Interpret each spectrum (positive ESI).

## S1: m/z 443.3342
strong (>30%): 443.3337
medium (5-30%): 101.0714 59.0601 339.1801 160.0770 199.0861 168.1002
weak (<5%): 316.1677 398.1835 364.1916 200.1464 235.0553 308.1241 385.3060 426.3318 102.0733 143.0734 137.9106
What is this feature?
Small ions: 101.0714 C4H9N2O+, 59.0601 C2H7N2+. Formula: undetermined. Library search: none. Elutes at 1287 s.

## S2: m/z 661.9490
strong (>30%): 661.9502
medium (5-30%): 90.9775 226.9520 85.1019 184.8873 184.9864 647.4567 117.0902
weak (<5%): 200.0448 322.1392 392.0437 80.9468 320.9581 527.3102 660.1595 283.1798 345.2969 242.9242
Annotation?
Small ions: 85.1019 C6H13+. Formula: undetermined. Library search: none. Elutes at 1293 s.

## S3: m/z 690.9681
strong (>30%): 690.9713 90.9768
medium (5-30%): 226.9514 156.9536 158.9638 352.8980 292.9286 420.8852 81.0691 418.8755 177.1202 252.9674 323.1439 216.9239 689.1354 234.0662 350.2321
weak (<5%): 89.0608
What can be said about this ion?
Likely inorganic or metal-containing ion. Elutes at 1314 s.

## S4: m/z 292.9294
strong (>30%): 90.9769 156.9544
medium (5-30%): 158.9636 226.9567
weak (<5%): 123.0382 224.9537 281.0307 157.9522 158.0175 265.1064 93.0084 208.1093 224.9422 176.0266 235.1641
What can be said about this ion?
Likely inorganic or metal-containing ion. Elutes at 1322 s.

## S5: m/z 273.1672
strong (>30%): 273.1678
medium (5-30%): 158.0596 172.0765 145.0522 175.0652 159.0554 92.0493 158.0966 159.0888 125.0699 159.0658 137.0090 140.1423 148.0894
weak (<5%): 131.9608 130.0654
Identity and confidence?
Small ions: 92.0493 C6H6N+. Formula: undetermined. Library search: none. Elutes at 1373 s.

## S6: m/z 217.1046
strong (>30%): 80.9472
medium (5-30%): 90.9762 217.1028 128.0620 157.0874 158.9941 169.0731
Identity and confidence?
Likely inorganic or metal-containing ion. A better scan would help confirm this. Elutes at 1389 s.

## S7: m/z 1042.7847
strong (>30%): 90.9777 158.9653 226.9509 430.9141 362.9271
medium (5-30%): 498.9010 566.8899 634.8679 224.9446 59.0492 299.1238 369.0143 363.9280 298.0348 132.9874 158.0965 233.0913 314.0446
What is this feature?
Small ions: 158.0965 C11H12N+, 59.0492 C3H7O+. Formula: undetermined. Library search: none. Elutes at 1393 s.

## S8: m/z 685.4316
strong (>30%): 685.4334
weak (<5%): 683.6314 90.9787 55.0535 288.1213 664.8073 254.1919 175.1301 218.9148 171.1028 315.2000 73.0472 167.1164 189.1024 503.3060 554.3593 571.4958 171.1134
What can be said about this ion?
Best ion formula, uncertain: C42H63NaO4P+. Another ion of the same compound would help confirm this. Elutes at 1500 s.

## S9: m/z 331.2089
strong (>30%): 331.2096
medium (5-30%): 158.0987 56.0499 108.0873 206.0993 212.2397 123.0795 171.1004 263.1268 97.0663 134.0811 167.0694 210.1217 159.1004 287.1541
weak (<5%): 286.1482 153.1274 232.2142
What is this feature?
Small ions: 56.0499 C3H6N+. Formula: undetermined. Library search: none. Elutes at 1515 s.

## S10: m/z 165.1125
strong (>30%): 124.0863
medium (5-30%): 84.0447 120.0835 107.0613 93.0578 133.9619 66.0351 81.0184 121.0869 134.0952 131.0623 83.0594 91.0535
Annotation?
Small ions: 124.0863 C6H10N3+. Formula: undetermined. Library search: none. Elutes at 1593 s.

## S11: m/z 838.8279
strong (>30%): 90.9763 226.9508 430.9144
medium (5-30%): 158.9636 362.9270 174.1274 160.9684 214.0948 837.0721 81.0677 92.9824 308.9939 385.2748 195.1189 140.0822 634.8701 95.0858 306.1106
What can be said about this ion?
Small ions: 174.1274 C12H16N+, 95.0858 C7H11+. Formula: undetermined. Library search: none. Elutes at 1610 s.

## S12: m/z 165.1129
strong (>30%): 124.0870 [C6H10N3+] 103.0551
medium (5-30%): 148.0891 124.0766 84.0438 96.0437 138.0807 78.0333 [C5H4N+] 81.0169 146.0996 94.0435 121.0897 136.0721 120.0818
Which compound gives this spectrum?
Best ion formula, uncertain: C8H13N4+. A better scan would help confirm this. Elutes at 1632 s.

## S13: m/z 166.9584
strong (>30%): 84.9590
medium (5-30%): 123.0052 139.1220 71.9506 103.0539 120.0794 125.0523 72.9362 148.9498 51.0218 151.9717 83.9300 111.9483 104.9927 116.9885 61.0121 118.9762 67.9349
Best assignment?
Likely inorganic or metal-containing ion. A better scan would help confirm this. Elutes at 1663 s.

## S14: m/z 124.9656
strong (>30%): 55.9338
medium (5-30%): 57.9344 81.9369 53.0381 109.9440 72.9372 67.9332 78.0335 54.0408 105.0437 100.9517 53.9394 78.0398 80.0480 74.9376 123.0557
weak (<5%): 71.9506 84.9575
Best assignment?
Likely inorganic or metal-containing ion. Elutes at 1669 s.

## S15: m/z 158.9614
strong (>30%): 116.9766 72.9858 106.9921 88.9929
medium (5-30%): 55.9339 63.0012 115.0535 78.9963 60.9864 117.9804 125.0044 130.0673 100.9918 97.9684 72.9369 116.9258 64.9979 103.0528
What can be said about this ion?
Likely inorganic or metal-containing ion. Elutes at 1714 s.

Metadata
Sample origin: Pseudomonas aeruginosa
Mass spectrometer: timsTOF Pro
Sample: strain: isolate Psae1439; method: reversed-phase C18 LC-MS, ESI positive, timsTOF Pro; medium: LB medium; extract: methanol; time: grown to OD600 about 2; material: bacterial cell pellet
Project: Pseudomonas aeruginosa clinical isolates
